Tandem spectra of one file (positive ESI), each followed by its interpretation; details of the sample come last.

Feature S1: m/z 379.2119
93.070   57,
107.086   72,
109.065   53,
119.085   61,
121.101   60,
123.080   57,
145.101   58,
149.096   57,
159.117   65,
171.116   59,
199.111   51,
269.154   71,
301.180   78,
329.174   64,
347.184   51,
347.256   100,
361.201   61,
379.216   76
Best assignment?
Ion C21H31O6+, likely [M+H]+ of C21H30O6; structure open. (p = 0.85). RT 9.6 min.
Peak assignments: 379.216 C21H31O6+ precursor; 361.201 C21H29O5+ loss of H2O; 347.184 C20H27O5+ loss of CH4O; 329.174 C20H25O4+ loss of CH6O2; 301.180 C19H25O3+ loss of C2H6O3; 269.154 C18H21O2+; 199.111 C14H15O+; 171.116 C13H15+; 159.117 C12H15+; 149.096 C10H13O+; 145.101 C11H13+; 123.080 C8H11O+; 121.101 C9H13+; 119.085 C9H11+; 109.065 C7H9O+; 107.086 C8H11+; 93.070 C7H9+

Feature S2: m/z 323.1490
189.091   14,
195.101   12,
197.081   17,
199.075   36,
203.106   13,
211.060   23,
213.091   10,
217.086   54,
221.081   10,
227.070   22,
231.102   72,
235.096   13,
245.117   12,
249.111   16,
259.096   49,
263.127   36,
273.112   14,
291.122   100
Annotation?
Tentatively COC(=O)CCC(C)=CCC1=C(C)C(=O)C(OC)=C(OC)C1=O or a related isomer (C17H22O6, [M+H]+). (p = 0.51). RT 9.5 min.
Peak assignments: 291.122 C16H19O5+ loss of CH4O; 273.112 C16H17O4+ loss of CH6O2; 263.127 C15H19O4+ loss of C2H4O2; 259.096 C15H15O4+ loss of C2H8O2; 249.111 C14H17O4+ loss of C3H6O2; 245.117 C15H17O3+ loss of C2H6O3; 235.096 C13H15O4+ loss of C4H8O2; 231.102 C14H15O3+ loss of C3H8O3; 227.070 C14H11O3+ loss of C3H12O3; 221.081 C12H13O4+; 217.086 C13H13O3+; 213.091 C14H13O2+; 211.060 C10H11O5+; 203.106 C13H15O2+; 197.081 C10H13O4+; 195.101 C11H15O3+; 189.091 C12H13O2+
Ranked candidates for C17H22O6 [M+H]+: COC(=O)CCC(C)=CCC1=C(C)C(=O)C(OC)=C(OC)C1=O, p=35%; COC(=O)C1CCC(C2=C(C)C(=O)C(OC)=C(OC)C2=O)CC1, p=3%; something else, p=62%

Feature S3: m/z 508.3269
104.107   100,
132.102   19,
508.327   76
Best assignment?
Tentatively CCC=CCC=CCC=CCC=CCC=CCC(=O)OCC(O)COC(OCC[N+](C)(C)C)C(=O)[O-] or a related isomer (C28H45NO7, [M+H]+). (p = 0.68). RT 9.6 min.
Peak assignments: 508.327 C28H46NO7+ precursor; 132.102 C6H14NO2+; 104.107 C5H14NO+
Ranked candidates for C28H45NO7 [M+H]+: CCC=CCC=CCC=CCC=CCC=CCC(=O)OCC(O)COC(OCC[N+](C)(C)C)C(=O)[O-], p=68%; something else, p=32%

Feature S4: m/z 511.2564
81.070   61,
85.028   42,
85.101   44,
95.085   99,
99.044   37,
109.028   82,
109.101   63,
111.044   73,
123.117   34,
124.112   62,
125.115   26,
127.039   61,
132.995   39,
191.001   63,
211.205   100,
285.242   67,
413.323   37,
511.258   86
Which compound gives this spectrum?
Likely the lipid SQMG 14:0 (C23H44O11S, [M+H-H2O]+). A better scan would help confirm this. (p = 0.71). RT 9.7 min.
Peak assignments: 511.258 C23H43O10S+ precursor; 285.242 C17H33O3+; 211.205 C14H27O+; 191.001 C6H7O5S+; 132.995 C4H5O3S+; 127.039 C6H7O3+; 123.117 C9H15+; 111.044 C6H7O2+; 109.101 C8H13+; 109.028 C6H5O2+; 99.044 C5H7O2+; 95.085 C7H11+; 85.101 C6H13+; 85.028 C4H5O2+; 81.070 C6H9+

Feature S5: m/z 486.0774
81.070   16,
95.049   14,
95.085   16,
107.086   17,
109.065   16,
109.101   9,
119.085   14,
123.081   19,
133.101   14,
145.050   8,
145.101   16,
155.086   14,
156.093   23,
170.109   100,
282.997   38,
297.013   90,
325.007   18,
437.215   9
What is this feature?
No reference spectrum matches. Tentative formulas, best first: C17H22NNaO12P+ 0.13. Losses from the precursor: C8H13NO5 to 282.997. By mass alone: 145.101 C11H13+, 145.050 C6H9O4+, 133.101 C10H13+, 123.081 C8H11O+, 119.085 C9H11+, 109.101 C8H13+, 109.065 C7H9O+, 107.086 C8H11+, 95.085 C7H11+, 95.049 C6H7O+, 81.070 C6H9+. RT 9.6 min.

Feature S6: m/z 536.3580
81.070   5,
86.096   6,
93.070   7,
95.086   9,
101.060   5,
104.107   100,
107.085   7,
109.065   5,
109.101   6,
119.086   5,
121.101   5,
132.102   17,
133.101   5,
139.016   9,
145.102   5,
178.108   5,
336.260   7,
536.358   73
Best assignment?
[M+H]+ of C30H49NO7; probably LDGCC 20:5, CCC=CCC=CCC=CCC=CCC=CCCCC(=O)OCC(O)COC(OCC[N+](C)(C)C)C(=O)[O-] or a near isomer. (p = 0.75). RT 9.8 min.
Peak assignments: 536.358 C30H50NO7+ precursor; 178.108 C7H16NO4+; 145.102 C11H13+; 133.101 C10H13+; 132.102 C6H14NO2+; 121.101 C9H13+; 119.086 C9H11+; 109.101 C8H13+; 109.065 C7H9O+; 107.085 C8H11+; 104.107 C5H14NO+; 101.060 C5H9O2+; 95.086 C7H11+; 93.070 C7H9+; 86.096 C5H12N+; 81.070 C6H9+
Ranked candidates for C30H49NO7 [M+H]+: LDGCC 20:5, CCC=CCC=CCC=CCC=CCC=CCCCC(=O)OCC(O)COC(OCC[N+](C)(C)C)C(=O)[O-], p=23%; something else, p=77%

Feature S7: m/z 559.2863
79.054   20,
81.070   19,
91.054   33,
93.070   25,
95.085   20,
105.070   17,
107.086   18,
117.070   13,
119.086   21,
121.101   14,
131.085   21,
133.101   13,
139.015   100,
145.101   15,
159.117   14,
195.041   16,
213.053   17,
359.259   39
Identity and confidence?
Tentative composition C28H48O7PS+. (p = 0.85). RT 9.8 min.
Peak assignments: 359.259 C23H35O3+; 213.053 C6H14O6P+; 195.041 C6H12O5P+; 159.117 C12H15+; 145.101 C11H13+; 139.015 C3H8O4P+; 133.101 C10H13+; 131.085 C10H11+; 121.101 C9H13+; 119.086 C9H11+; 117.070 C9H9+; 107.086 C8H11+; 105.070 C8H9+; 95.085 C7H11+; 93.070 C7H9+; 91.054 C7H7+; 81.070 C6H9+; 79.054 C6H7+

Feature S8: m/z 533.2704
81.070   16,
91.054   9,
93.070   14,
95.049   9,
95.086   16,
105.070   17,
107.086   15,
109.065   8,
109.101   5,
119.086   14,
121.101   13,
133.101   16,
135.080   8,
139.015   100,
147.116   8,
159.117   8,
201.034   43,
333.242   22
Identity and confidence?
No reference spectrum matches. No confident formula. By mass alone: 159.117 C12H15+, 135.080 C9H11O+, 133.101 C10H13+, 121.101 C9H13+, 119.086 C9H11+, 109.065 C7H9O+, 107.086 C8H11+, 105.070 C8H9+, 95.086 C7H11+, 95.049 C6H7O+, 93.070 C7H9+, 91.054 C7H7+, 81.070 C6H9+. RT 9.4 min.

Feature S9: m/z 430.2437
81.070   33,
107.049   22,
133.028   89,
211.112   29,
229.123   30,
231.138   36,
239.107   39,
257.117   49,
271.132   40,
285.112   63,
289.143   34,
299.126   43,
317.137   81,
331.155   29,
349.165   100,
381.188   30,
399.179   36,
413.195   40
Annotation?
Ion C21H36NO8+, likely [M+NH4]+ of C21H32O8; structure open. RT 9.5 min.

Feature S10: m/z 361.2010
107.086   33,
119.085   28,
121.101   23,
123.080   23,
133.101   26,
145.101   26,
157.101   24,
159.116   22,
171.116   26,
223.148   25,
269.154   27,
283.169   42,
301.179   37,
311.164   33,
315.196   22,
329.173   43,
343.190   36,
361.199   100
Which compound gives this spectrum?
The ion is C21H29O5+. (p = 1.00). RT 9.8 min.
Peak assignments: 361.199 C21H29O5+ precursor; 343.190 C21H27O4+ loss of H2O; 315.196 C20H27O3+ loss of CH2O2; 311.164 C20H23O3+ loss of CH6O2; 301.179 C19H25O3+ loss of C2H4O2; 283.169 C19H23O2+ loss of C2H6O3; 269.154 C18H21O2+ loss of C3H8O3; 223.148 C17H19+; 171.116 C13H15+; 159.116 C12H15+; 157.101 C12H13+; 145.101 C11H13+; 133.101 C10H13+; 123.080 C8H11O+; 121.101 C9H13+; 119.085 C9H11+; 107.086 C8H11+

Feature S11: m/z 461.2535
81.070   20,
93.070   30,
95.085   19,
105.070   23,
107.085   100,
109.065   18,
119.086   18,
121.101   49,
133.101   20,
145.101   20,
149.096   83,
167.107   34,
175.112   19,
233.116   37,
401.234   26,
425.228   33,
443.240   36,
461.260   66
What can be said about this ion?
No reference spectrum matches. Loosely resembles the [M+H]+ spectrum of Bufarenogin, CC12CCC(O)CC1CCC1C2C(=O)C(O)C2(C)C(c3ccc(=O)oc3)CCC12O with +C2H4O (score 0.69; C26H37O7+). No confident formula. By mass alone: 167.107 C10H15O2+, 149.096 C10H13O+, 145.101 C11H13+, 133.101 C10H13+, 121.101 C9H13+, 119.086 C9H11+, 109.065 C7H9O+, 107.085 C8H11+, 105.070 C8H9+, 95.085 C7H11+, 93.070 C7H9+, 81.070 C6H9+. RT 9.8 min.

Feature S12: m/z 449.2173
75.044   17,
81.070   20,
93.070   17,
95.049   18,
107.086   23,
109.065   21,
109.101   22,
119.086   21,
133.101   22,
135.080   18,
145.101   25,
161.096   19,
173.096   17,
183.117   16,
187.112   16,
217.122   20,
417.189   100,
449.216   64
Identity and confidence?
Ion C24H33O8+, likely [M+H]+ of C24H32O8; structure open. (p = 0.84). RT 9.4 min.
Peak assignments: 449.216 C24H33O8+ precursor; 217.122 C14H17O2+; 187.112 C13H15O+; 183.117 C14H15+; 173.096 C12H13O+; 161.096 C11H13O+; 145.101 C11H13+; 135.080 C9H11O+; 133.101 C10H13+; 119.086 C9H11+; 109.101 C8H13+; 109.065 C7H9O+; 107.086 C8H11+; 95.049 C6H7O+; 93.070 C7H9+; 81.070 C6H9+; 75.044 C3H7O2+

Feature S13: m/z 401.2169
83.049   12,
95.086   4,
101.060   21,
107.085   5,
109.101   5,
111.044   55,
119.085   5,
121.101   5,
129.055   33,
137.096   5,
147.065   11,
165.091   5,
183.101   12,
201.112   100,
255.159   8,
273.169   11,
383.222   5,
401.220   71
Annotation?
Possibly a dimer of the ion at 201.112. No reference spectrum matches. Tentative formulas, best first: C20H33O8+ 0.84. If right, neutral C20H32O8, [M+H]+. If C20H33O8+: assigned ions: 273.169 C14H25O5+, 255.159 C14H23O4+, 201.112 C10H17O4+, 183.101 C10H15O3+, 165.091 C10H13O2+, 147.065 C6H11O4+, 137.096 C9H13O+, 129.055 C6H9O3+, 121.101 C9H13+, 119.085 C9H11+, 111.044 C6H7O2+, 109.101 C8H13+, 107.085 C8H11+, 101.060 C5H9O2+, 95.086 C7H11+, 83.049 C5H7O+. RT 9.7 min.

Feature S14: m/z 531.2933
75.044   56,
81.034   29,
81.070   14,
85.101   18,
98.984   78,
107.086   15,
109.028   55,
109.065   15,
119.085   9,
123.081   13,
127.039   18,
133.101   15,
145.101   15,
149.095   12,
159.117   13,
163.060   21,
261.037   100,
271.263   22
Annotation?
A weak lead: LPI O-14:0, C23H47O11P, [M+H]+. (p = 0.65). RT 9.6 min.
Peak assignments: 271.263 C17H35O2+; 261.037 C6H14O9P+; 163.060 C6H11O5+; 159.117 C12H15+; 149.095 C10H13O+; 145.101 C11H13+; 133.101 C10H13+; 127.039 C6H7O3+; 123.081 C8H11O+; 119.085 C9H11+; 109.065 C7H9O+; 109.028 C6H5O2+; 107.086 C8H11+; 98.984 H4O4P+; 85.101 C6H13+; 81.070 C6H9+; 81.034 C5H5O+; 75.044 C3H7O2+

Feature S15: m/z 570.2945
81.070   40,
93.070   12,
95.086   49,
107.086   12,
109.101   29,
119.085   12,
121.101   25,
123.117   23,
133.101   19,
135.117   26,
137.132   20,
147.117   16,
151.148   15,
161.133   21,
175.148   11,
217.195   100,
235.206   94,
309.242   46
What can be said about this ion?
Ion C25H48NO11S+, likely [M+NH4]+ of C25H44O11S; structure open. (p = 0.87). RT 9.5 min.
Peak assignments: 309.242 C19H33O3+; 235.206 C16H27O+; 217.195 C16H25+; 175.148 C13H19+; 161.133 C12H17+; 151.148 C11H19+; 147.117 C11H15+; 137.132 C10H17+; 135.117 C10H15+; 133.101 C10H13+; 123.117 C9H15+; 121.101 C9H13+; 119.085 C9H11+; 109.101 C8H13+; 107.086 C8H11+; 95.086 C7H11+; 93.070 C7H9+; 81.070 C6H9+

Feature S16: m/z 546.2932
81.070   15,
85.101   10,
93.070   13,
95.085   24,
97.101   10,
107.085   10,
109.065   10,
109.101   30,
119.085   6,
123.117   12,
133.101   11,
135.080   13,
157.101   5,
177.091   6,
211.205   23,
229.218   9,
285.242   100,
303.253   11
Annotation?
A weak lead: SQMG 14:0, C23H44O11S, [M+NH4]+. (p = 0.52). RT 9.6 min.
Peak assignments: 303.253 C17H35O4+; 285.242 C17H33O3+; 211.205 C14H27O+; 177.091 C11H13O2+; 157.101 C12H13+; 135.080 C9H11O+; 133.101 C10H13+; 123.117 C9H15+; 119.085 C9H11+; 109.101 C8H13+; 109.065 C7H9O+; 107.085 C8H11+; 97.101 C7H13+; 95.085 C7H11+; 93.070 C7H9+; 85.101 C6H13+; 81.070 C6H9+

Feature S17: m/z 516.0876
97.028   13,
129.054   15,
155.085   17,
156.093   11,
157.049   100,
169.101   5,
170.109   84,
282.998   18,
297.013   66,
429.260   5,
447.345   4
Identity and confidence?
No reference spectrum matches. No confident formula. By mass alone: 157.049 C7H9O4+, 155.085 C12H11+, 129.054 C6H9O3+, 97.028 C5H5O2+. RT 9.8 min.

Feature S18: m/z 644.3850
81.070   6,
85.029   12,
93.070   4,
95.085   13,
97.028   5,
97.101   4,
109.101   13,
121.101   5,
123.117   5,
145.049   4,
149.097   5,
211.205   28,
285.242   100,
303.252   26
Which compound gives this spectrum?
Tentative composition C29H58NO14+. RT 9.6 min.
Peak assignments: 285.242 C17H33O3+; 211.205 C14H27O+; 145.049 C6H9O4+; 123.117 C9H15+; 121.101 C9H13+; 109.101 C8H13+; 97.101 C7H13+; 97.028 C5H5O2+; 95.085 C7H11+; 93.070 C7H9+; 85.029 C4H5O2+; 81.070 C6H9+

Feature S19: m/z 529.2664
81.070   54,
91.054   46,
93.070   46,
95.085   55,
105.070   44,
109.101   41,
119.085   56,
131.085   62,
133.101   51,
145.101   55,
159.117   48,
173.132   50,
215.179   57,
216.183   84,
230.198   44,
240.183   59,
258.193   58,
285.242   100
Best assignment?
Tentative composition C23H45O11S+. Another ion of the same compound would help confirm this. (p = 0.85). RT 9.7 min.
Peak assignments: 285.242 C17H33O3+; 215.179 C16H23+; 173.132 C13H17+; 159.117 C12H15+; 145.101 C11H13+; 133.101 C10H13+; 131.085 C10H11+; 119.085 C9H11+; 109.101 C8H13+; 105.070 C8H9+; 95.085 C7H11+; 93.070 C7H9+; 91.054 C7H7+; 81.070 C6H9+

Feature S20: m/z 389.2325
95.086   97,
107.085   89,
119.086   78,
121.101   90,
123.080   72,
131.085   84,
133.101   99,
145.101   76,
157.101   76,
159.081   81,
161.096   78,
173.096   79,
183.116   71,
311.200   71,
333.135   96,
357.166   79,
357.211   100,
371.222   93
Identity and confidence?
Tentative composition C23H33O5+. (p = 0.57). RT 9.5 min.
Peak assignments: 371.222 C23H31O4+ loss of H2O; 311.200 C21H27O2+ loss of C2H6O3; 183.116 C14H15+; 173.096 C12H13O+; 161.096 C11H13O+; 159.081 C11H11O+; 157.101 C12H13+; 145.101 C11H13+; 133.101 C10H13+; 131.085 C10H11+; 123.080 C8H11O+; 121.101 C9H13+; 119.086 C9H11+; 107.085 C8H11+; 95.086 C7H11+

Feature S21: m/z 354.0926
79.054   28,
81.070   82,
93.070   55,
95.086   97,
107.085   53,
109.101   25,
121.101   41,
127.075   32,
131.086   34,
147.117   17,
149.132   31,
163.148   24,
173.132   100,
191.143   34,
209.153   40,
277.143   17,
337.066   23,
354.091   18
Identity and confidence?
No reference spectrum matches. Tentative formulas, best first: C16H21NO4PS+ 0.52; C17H21ClNO3S+ 0.43. If right, neutral C16H20NO4PS, [M+H]+. If C16H21NO4PS+: main product ions: 337.066 C16H18O4PS+, 191.143 C13H19O+, 173.132 C13H17+, 163.148 C12H19+, 149.132 C11H17+, 147.117 C11H15+, 131.086 C10H11+, 121.101 C9H13+, 109.101 C8H13+, 107.085 C8H11+, 95.086 C7H11+, 93.070 C7H9+, 81.070 C6H9+, 79.054 C6H7+. Losses from the precursor: NH3 to 337.066. RT 9.6 min.

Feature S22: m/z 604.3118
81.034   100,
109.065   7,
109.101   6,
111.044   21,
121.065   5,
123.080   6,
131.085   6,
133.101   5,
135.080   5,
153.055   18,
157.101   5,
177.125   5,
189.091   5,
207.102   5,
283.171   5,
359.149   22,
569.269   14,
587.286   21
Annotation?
Ion C32H46NO10+, likely [M+NH4]+ of C32H42O10; structure open. (p = 0.85). RT 9.6 min.
Peak assignments: 587.286 C32H43O10+ loss of NH3; 359.149 C20H23O6+; 207.102 C12H15O3+; 189.091 C12H13O2+; 157.101 C12H13+; 153.055 C8H9O3+; 135.080 C9H11O+; 133.101 C10H13+; 131.085 C10H11+; 123.080 C8H11O+; 121.065 C8H9O+; 111.044 C6H7O2+; 109.101 C8H13+; 109.065 C7H9O+; 81.034 C5H5O+

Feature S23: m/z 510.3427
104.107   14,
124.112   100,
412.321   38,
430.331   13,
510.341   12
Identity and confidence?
Tentatively LDGCC 18:4, CCC=CCC=CCC=CCC=CCCCCC(=O)OCC(O)COC(OCC[N+](C)(C)C)C(=O)[O-] or a related isomer (C28H47NO7, [M+H]+). A better scan would help confirm this. (p = 0.69). RT 9.7 min.
Peak assignments: 510.341 C28H48NO7+ precursor; 430.331 C27H44NO3+ loss of CH4O4; 412.321 C27H42NO2+ loss of CH6O5; 124.112 C8H14N+; 104.107 C5H14NO+

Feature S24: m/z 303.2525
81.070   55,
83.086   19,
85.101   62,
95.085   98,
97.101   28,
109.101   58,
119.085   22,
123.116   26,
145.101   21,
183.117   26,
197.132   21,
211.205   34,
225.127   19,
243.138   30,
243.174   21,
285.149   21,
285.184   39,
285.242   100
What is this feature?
A weak lead: MG 14:0, C17H34O4, [M+H]+. (p = 0.62). RT 9.7 min.
Peak assignments: 285.242 C17H33O3+ loss of H2O; 211.205 C14H27O+ loss of C3H8O3; 145.101 C11H13+; 123.116 C9H15+; 119.085 C9H11+; 109.101 C8H13+; 97.101 C7H13+; 95.085 C7H11+; 85.101 C6H13+; 83.086 C6H11+; 81.070 C6H9+

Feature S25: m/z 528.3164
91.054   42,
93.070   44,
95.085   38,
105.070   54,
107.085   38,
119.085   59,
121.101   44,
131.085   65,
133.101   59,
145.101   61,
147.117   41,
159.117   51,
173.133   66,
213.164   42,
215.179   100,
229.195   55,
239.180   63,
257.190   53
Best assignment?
Tentative composition C27H46NO9+. (p = 0.60). RT 9.7 min.
Peak assignments: 257.190 C18H25O+; 239.180 C18H23+; 229.195 C17H25+; 215.179 C16H23+; 213.164 C16H21+; 173.133 C13H17+; 159.117 C12H15+; 147.117 C11H15+; 145.101 C11H13+; 133.101 C10H13+; 131.085 C10H11+; 121.101 C9H13+; 119.085 C9H11+; 107.085 C8H11+; 105.070 C8H9+; 95.085 C7H11+; 93.070 C7H9+; 91.054 C7H7+

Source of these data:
Source given for the study: environmental samples
MS platform: Q Exactive
Preparation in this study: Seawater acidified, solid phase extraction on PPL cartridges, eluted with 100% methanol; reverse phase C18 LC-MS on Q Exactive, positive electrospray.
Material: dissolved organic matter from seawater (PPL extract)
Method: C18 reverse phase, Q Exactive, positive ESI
Extract: solid phase extraction (PPL), methanol
Project: Lab ETNP 2017 and 2018
